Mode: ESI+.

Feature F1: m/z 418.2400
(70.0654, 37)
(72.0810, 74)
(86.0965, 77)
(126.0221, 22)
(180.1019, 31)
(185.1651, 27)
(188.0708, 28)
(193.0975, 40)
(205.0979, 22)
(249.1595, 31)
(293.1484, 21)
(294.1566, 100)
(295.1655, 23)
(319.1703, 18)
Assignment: Fragments with one fitting formula: 86.0965 C5H12N+, 72.0810 C4H10N+, 70.0654 C4H8N+. Possible markers: 86.0965 (leucine or isoleucine immonium), 70.0654 (proline immonium). Retention 3.0 min.

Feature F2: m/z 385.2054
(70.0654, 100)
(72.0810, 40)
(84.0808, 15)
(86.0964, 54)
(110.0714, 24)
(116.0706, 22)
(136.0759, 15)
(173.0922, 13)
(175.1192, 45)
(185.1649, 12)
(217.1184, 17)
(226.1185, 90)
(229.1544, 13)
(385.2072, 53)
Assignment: Fragments with one fitting formula: 116.0706 C5H10NO2+, 86.0964 C5H12N+, 84.0808 C5H10N+, 72.0810 C4H10N+, 70.0654 C4H8N+. Possible markers: 86.0964 (leucine or isoleucine immonium), 70.0654 (proline immonium). Retention 1.8 min.

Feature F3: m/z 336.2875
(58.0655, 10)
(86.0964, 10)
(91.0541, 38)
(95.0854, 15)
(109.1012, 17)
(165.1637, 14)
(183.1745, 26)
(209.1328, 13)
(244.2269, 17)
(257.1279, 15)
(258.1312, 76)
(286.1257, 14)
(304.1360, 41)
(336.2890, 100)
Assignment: Ion formula probably C21H38NO2+. This scan alone may not settle the call. Retention 3.1 min.

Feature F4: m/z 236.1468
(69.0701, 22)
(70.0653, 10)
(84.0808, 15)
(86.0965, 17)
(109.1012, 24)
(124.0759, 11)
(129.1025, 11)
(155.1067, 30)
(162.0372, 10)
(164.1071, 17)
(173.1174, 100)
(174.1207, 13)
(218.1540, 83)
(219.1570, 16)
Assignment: Fragments with one fitting formula: 109.1012 C8H13+, 86.0965 C5H12N+, 84.0808 C5H10N+, 70.0653 C4H8N+, 69.0701 C5H9+. Possible markers: 86.0965 (leucine or isoleucine immonium). Retention 2.6 min.

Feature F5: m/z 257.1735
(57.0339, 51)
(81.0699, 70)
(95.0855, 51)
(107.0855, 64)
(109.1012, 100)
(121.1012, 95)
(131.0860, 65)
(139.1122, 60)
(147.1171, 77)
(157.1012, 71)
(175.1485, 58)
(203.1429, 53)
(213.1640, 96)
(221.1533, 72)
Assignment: Mass differences fit 2 H2O to 221.1533, 3 H2O to 203.1429. Fragments with one fitting formula: 139.1122 C9H15O+, 121.1012 C9H13+, 109.1012 C8H13+, 107.0855 C8H11+, 95.0855 C7H11+, 81.0699 C6H9+, 57.0339 C3H5O+. Retention 3.5 min.

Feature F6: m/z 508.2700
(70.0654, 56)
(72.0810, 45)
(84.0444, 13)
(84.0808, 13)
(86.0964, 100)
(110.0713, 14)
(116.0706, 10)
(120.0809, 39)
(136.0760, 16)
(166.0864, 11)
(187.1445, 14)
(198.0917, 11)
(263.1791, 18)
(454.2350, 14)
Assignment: Fragments with one fitting formula: 120.0809 C8H10N+, 116.0706 C5H10NO2+, 86.0964 C5H12N+, 84.0808 C5H10N+, 84.0444 C4H6NO+, 72.0810 C4H10N+, 70.0654 C4H8N+. Possible markers: 120.0809 (phenylalanine immonium), 70.0654 (proline immonium). Retention 2.7 min.

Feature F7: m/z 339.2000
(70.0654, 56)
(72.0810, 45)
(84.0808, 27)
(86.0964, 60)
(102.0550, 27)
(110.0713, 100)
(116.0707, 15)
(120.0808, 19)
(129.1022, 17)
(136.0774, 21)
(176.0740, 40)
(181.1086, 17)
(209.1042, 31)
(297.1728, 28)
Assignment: Fragments with one fitting formula: 120.0808 C8H10N+, 116.0707 C5H10NO2+, 102.0550 C4H8NO2+, 86.0964 C5H12N+, 84.0808 C5H10N+, 72.0810 C4H10N+, 70.0654 C4H8N+. Possible markers: 120.0808 (phenylalanine immonium), 86.0964 (leucine or isoleucine immonium), 84.0808 (lysine or pipecolate immonium). Retention 1.9 min.

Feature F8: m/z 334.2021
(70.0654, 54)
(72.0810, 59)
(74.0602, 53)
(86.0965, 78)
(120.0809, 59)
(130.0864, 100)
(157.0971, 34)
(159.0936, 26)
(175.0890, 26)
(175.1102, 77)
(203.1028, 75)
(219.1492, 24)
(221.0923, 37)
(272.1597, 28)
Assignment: Ion formula probably C16H32NO4S+. The call may need more than this one scan. Estimated probability 0.72. Retention 1.6 min.
Peak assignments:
  70.0654 C4H8N+
  72.0810 C4H10N+
  74.0602 C3H8NO+
  86.0965 C5H12N+
  120.0809 C8H10N+
  130.0864 C6H12NO2+

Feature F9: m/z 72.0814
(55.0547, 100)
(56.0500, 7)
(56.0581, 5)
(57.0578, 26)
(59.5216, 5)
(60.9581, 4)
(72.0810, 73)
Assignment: Ion formula probably C4H10N+. Estimated probability 0.87. Retention 1.7 min.
Peak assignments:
  55.0547 C4H7+
  56.0500 C3H6N+
  72.0810 precursor

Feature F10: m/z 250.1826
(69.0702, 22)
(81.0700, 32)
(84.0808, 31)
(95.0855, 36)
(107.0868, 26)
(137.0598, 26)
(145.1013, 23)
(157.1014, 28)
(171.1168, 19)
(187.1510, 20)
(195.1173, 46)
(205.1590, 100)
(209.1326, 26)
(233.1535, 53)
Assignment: No annotation. Retention 3.4 min.

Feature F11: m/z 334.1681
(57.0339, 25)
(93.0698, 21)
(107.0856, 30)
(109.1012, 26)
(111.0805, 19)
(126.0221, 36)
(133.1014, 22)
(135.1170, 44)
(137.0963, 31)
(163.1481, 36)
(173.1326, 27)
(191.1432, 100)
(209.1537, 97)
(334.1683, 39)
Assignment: A weak lead: FA 13:2;O amide of taurine, C15H27NO5S, [M+H]+. Estimated probability 0.55. Retention 2.9 min.
Peak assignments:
  57.0339 C3H5O+
  93.0698 C7H9+
  107.0856 C8H11+
  109.1012 C8H13+
  111.0805 C7H11O+
  126.0221 C2H8NO3S+
  133.1014 C10H13+
  135.1170 C10H15+
  137.0963 C9H13O+
  163.1481 C12H19+
  173.1326 C13H17+
  191.1432 C13H19O+
  209.1537 C13H21O2+
  334.1683 precursor

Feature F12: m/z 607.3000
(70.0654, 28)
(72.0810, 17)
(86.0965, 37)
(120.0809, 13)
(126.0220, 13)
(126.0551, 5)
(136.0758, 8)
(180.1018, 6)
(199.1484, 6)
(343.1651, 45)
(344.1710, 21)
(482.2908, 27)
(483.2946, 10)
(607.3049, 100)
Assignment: Fragments with one fitting formula: 120.0809 C8H10N+, 86.0965 C5H12N+, 72.0810 C4H10N+, 70.0654 C4H8N+. Possible markers: 120.0809 (phenylalanine immonium), 86.0965 (leucine or isoleucine immonium), 70.0654 (proline immonium). Retention 3.0 min.

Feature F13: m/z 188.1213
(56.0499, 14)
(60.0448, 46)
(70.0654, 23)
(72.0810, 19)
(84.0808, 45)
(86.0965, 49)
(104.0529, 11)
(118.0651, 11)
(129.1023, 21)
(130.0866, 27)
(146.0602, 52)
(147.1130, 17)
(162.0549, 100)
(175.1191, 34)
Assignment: Fragments with one fitting formula: 86.0965 C5H12N+, 84.0808 C5H10N+, 72.0810 C4H10N+, 70.0654 C4H8N+, 56.0499 C3H6N+. Possible markers: 86.0965 (leucine or isoleucine immonium), 84.0808 (lysine or pipecolate immonium), 70.0654 (proline immonium). Retention 1.7 min.

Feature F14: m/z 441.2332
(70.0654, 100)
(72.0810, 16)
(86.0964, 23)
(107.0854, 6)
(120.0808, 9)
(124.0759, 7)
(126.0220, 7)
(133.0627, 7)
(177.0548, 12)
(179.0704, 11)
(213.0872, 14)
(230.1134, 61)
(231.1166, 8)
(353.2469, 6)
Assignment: Ion C20H33N4O7+, likely [M+H]+ of C20H32N4O7; structure open. Estimated probability 0.79. Retention 3.2 min.
Peak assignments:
  70.0654 C4H8N+
  72.0810 C4H10N+
  86.0964 C5H12N+
  107.0854 C8H11+
  120.0808 C8H10N+
  124.0759 C7H10NO+
  177.0548 C10H9O3+
  179.0704 C10H11O3+
  213.0872 C9H13N2O4+
  230.1134 C9H16N3O4+

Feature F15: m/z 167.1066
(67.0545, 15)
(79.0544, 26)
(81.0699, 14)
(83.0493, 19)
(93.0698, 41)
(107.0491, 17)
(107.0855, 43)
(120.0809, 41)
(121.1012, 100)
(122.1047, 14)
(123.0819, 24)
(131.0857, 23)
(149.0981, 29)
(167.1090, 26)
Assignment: Formula candidates: C10H15O2+, score 0.87. If right, neutral C10H14O2, [M+H]+. Assuming C10H15O2+: fragments: 131.0857 C10H11+, 121.1012 C9H13+, 107.0855 C8H11+, 107.0491 C7H7O+, 93.0698 C7H9+, 83.0493 C5H7O+, 81.0699 C6H9+, 79.0544 C6H7+, 67.0545 C5H7+. Mass differences fit 2 H2O to 131.0857, CH2O2 to 121.1012, C2H4O2 to 107.0855. Retention 3.1 min.

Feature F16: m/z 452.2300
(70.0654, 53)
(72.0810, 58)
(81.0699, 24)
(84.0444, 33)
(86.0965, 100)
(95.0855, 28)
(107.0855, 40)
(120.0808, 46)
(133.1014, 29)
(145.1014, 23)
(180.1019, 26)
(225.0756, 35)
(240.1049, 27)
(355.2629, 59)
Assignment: Fragments with one fitting formula: 145.1014 C11H13+, 133.1014 C10H13+, 120.0808 C8H10N+, 107.0855 C8H11+, 95.0855 C7H11+, 86.0965 C5H12N+, 84.0444 C4H6NO+, 81.0699 C6H9+, 72.0810 C4H10N+, 70.0654 C4H8N+. Possible markers: 120.0808 (phenylalanine immonium), 86.0965 (leucine or isoleucine immonium), 84.0444 (glutamate or glutamine fragment). Retention 3.1 min.

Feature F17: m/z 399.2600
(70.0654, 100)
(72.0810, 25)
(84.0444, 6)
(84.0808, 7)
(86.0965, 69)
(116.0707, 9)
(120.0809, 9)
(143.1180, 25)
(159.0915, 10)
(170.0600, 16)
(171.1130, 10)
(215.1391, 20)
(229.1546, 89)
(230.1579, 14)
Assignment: [M+H]+ of C19H34N4O5; a weak lead is CCC(C)C(NC(=O)C1CCCN1C(=O)C(NC(=O)C(C)N)C(C)C)C(=O)O or something close to it. Estimated probability 0.52. Retention 2.6 min.
Structure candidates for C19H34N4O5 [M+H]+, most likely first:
  CCC(C)C(NC(=O)C1CCCN1C(=O)C(NC(=O)C(C)N)C(C)C)C(=O)O 0.12
  CCC(C)C(NC(=O)C1CCCN1C(=O)C(C)NC(=O)C(N)C(C)C)C(=O)O (in silico) 0.04
  other 0.84
Peak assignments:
  70.0654 C4H8N+
  72.0810 C4H10N+
  84.0444 C4H6NO+
  84.0808 C5H10N+
  86.0965 C5H12N+
  116.0707 C5H10NO2+
  120.0809 C8H10N+
  143.1180 C7H15N2O+
  159.0915 C10H11N2+
  170.0600 C11H8NO+
  171.1130 C8H15N2O2+
  215.1391 C10H19N2O3+
  229.1546 C11H21N2O3+

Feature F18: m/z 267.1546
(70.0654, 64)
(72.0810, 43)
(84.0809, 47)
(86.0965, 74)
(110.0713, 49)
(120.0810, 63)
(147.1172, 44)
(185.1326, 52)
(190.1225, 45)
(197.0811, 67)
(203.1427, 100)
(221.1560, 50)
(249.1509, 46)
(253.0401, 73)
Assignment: Fragments with one fitting formula: 147.1172 C11H15+, 120.0810 C8H10N+, 86.0965 C5H12N+, 84.0809 C5H10N+, 72.0810 C4H10N+, 70.0654 C4H8N+. Possible markers: 120.0810 (phenylalanine immonium), 86.0965 (leucine or isoleucine immonium), 84.0809 (lysine or pipecolate immonium). Retention 2.5 min.

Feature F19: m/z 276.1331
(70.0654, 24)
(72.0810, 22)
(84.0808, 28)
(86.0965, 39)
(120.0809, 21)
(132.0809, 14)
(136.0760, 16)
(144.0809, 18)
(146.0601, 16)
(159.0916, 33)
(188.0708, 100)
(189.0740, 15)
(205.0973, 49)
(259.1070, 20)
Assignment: [M+H]+ of C14H17N3O3; probably Alanyl-tryptophan, CC(N)C(=O)NC(Cc1c[nH]c2ccccc12)C(=O)O or a near isomer. Class: Carboxylic acids and derivatives. Estimated probability 0.71. Retention 1.7 min.
Structure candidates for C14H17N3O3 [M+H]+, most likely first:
  Alanyl-tryptophan, CC(N)C(=O)NC(Cc1c[nH]c2ccccc12)C(=O)O 0.71
  other 0.29
Peak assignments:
  70.0654 C4H8N+
  72.0810 C4H10N+
  84.0808 C5H10N+
  86.0965 C5H12N+
  120.0809 C8H10N+
  132.0809 C9H10N+
  136.0760 C8H10NO+
  144.0809 C10H10N+
  146.0601 C9H8NO+
  159.0916 C10H11N2+
  188.0708 C11H10NO2+
  205.0973 C11H13N2O2+
  259.1070 C14H15N2O3+

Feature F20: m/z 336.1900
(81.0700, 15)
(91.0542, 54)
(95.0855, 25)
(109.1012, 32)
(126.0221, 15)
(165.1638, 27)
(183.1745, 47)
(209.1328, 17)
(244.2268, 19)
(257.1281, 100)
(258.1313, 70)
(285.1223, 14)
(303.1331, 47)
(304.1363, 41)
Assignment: Fragments with one fitting formula: 165.1638 C12H21+, 109.1012 C8H13+, 95.0855 C7H11+, 91.0542 C7H7+, 81.0700 C6H9+. Possible markers: 91.0542 (benzyl or tropylium). Retention 3.0 min.

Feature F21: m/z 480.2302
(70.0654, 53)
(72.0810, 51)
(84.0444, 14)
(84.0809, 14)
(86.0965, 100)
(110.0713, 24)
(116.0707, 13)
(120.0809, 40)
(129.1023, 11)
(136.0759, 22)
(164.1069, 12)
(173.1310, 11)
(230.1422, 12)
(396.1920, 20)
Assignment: Fragments with one fitting formula: 120.0809 C8H10N+, 116.0707 C5H10NO2+, 86.0965 C5H12N+, 84.0809 C5H10N+, 84.0444 C4H6NO+, 72.0810 C4H10N+, 70.0654 C4H8N+. Possible markers: 120.0809 (phenylalanine immonium), 86.0965 (leucine or isoleucine immonium), 70.0654 (proline immonium). Retention 2.4 min.

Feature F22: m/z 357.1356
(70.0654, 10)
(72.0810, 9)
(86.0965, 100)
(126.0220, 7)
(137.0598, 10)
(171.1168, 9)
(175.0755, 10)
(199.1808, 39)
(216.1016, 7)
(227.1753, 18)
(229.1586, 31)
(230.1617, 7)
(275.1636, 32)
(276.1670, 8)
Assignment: Fragments with one fitting formula: 171.1168 C13H15+, 86.0965 C5H12N+, 72.0810 C4H10N+, 70.0654 C4H8N+. Possible markers: 86.0965 (leucine or isoleucine immonium). Retention 3.0 min.

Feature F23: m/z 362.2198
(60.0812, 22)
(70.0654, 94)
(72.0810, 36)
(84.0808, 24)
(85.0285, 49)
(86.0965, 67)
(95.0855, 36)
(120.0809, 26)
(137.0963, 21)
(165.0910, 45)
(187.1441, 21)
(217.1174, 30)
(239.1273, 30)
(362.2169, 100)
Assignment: Probably CAR 10:1;O3, C17H31NO7, as [M+H]+. Estimated probability 0.84. Retention 1.9 min.
Peak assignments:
  60.0812 C3H10N+
  70.0654 C4H8N+
  72.0810 C4H10N+
  84.0808 C5H10N+
  85.0285 C4H5O2+
  86.0965 C5H12N+
  95.0855 C7H11+
  120.0809 C8H10N+
  137.0963 C9H13O+
  165.0910 C10H13O2+
  362.2169 precursor

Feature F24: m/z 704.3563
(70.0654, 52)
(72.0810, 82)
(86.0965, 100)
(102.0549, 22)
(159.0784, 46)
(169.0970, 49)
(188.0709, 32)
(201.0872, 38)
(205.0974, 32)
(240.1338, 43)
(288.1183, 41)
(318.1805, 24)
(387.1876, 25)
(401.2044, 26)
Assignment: Ion C33H50N7O10+, likely [M+H]+ of C33H49N7O10; structure open. Estimated probability 0.79. Retention 3.0 min.
Peak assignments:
  70.0654 C4H8N+
  72.0810 C4H10N+
  86.0965 C5H12N+
  102.0549 C4H8NO2+
  159.0784 C9H9N3+•
  169.0970 C8H13N2O2+
  188.0709 C11H10NO2+
  205.0974 C11H13N2O2+
  240.1338 C11H18N3O3+
  288.1183 C11H18N3O6+
  318.1805 C17H24N3O3+
  401.2044 C17H29N4O7+

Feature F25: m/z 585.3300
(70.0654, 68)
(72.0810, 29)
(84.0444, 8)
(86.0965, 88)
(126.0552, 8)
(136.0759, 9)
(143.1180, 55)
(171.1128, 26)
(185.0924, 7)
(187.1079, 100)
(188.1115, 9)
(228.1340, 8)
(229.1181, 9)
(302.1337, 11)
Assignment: Fragments with one fitting formula: 86.0965 C5H12N+, 84.0444 C4H6NO+, 72.0810 C4H10N+, 70.0654 C4H8N+. Possible markers: 86.0965 (leucine or isoleucine immonium), 70.0654 (proline immonium). Retention 2.5 min.

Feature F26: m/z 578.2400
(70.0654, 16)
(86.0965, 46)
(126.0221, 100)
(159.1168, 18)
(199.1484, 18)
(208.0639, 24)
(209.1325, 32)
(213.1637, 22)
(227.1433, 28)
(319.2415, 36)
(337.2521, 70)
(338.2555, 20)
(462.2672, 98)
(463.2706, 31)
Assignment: [M+H-H2O]+ of C26H45NO10S2; a weak lead is 3-Sulfocholyltaurine, CC(CCC(=O)NCCS(=O)(=O)O)C1CCC2C3C(O)CC4CC(OS(=O)(=O)O)CCC4(C)C3CC(O)C12C or something close to it. Class: Steroids and steroid derivatives. Estimated probability 0.52. Retention 2.9 min.
Structure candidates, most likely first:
  3-Sulfocholyltaurine, CC(CCC(=O)NCCS(=O)(=O)O)C1CCC2C3C(O)CC4CC(OS(=O)(=O)O)CCC4(C)C3CC(O)C12C as [M+H-H2O]+ 0.20
  CC(CCC(=O)NCCS(=O)(=O)O)C1CCC2C3C(OS(=O)(=O)O)CC4CC(O)CCC4(C)C3CC(O)C12C as [M+H-H2O]+ 0.07
  CC(CCC(=O)NCCS(=O)(=O)O)C1CCC2C3C(O)C=C4CC(OS(=O)(=O)O)CCC4(C)C3CCC12C as [M+H]+ 0.06
  other 0.67
Peak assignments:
  70.0654 C4H8N+
  86.0965 C5H12N+
  126.0221 C2H8NO3S+
  159.1168 C12H15+
  199.1484 C15H19+
  208.0639 C7H14NO4S+
  209.1325 C16H17+
  213.1637 C16H21+
  227.1433 C16H19O+
  319.2415 C24H31+
  337.2521 C24H33O+
  462.2672 C22H40NO9+

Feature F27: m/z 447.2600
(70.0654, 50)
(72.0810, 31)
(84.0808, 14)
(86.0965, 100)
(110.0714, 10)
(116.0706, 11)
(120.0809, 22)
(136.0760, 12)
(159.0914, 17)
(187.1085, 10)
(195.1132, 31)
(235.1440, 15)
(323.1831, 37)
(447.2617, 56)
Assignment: Formula candidates: C23H35N4O5+, score 0.09. Fragments with one fitting formula: 159.0914 C10H11N2+, 120.0809 C8H10N+, 116.0706 C5H10NO2+, 86.0965 C5H12N+, 84.0808 C5H10N+, 72.0810 C4H10N+, 70.0654 C4H8N+. Possible markers: 159.0914 (tryptophan immonium), 120.0809 (phenylalanine immonium), 86.0965 (leucine or isoleucine immonium). Retention 2.4 min.

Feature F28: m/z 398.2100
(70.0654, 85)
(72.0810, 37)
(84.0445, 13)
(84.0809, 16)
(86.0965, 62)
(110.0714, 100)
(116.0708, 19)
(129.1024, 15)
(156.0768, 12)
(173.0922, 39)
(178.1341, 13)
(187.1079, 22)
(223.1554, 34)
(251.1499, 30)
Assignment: Formula candidates: C19H32N3O4S+, score 0.14. Fragments with one fitting formula: 116.0708 C5H10NO2+, 86.0965 C5H12N+, 84.0809 C5H10N+, 84.0445 C4H6NO+, 72.0810 C4H10N+, 70.0654 C4H8N+. Possible markers: 84.0809 (lysine or pipecolate immonium), 70.0654 (proline immonium). Retention 1.8 min.

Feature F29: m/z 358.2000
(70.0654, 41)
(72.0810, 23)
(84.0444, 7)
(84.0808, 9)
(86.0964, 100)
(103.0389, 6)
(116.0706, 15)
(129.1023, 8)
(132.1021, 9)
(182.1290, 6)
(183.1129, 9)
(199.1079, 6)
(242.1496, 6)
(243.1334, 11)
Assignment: Fragments with one fitting formula: 116.0706 C5H10NO2+, 103.0389 C4H7O3+, 86.0964 C5H12N+, 84.0808 C5H10N+, 84.0444 C4H6NO+, 72.0810 C4H10N+, 70.0654 C4H8N+. Possible markers: 86.0964 (leucine or isoleucine immonium), 70.0654 (proline immonium). Retention 1.9 min.

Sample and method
Species: Mus musculus
MS platform: Q Exactive
Study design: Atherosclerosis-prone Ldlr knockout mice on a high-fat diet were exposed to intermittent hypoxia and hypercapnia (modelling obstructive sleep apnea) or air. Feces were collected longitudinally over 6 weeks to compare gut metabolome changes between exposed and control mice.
Treatment: air (control)
Material: feces
Medium: high-fat diet
Health: healthy
Genotype: Ldlr knockout
Time: age 15 weeks
Method: RPLC positive mode Q Exactive
Study: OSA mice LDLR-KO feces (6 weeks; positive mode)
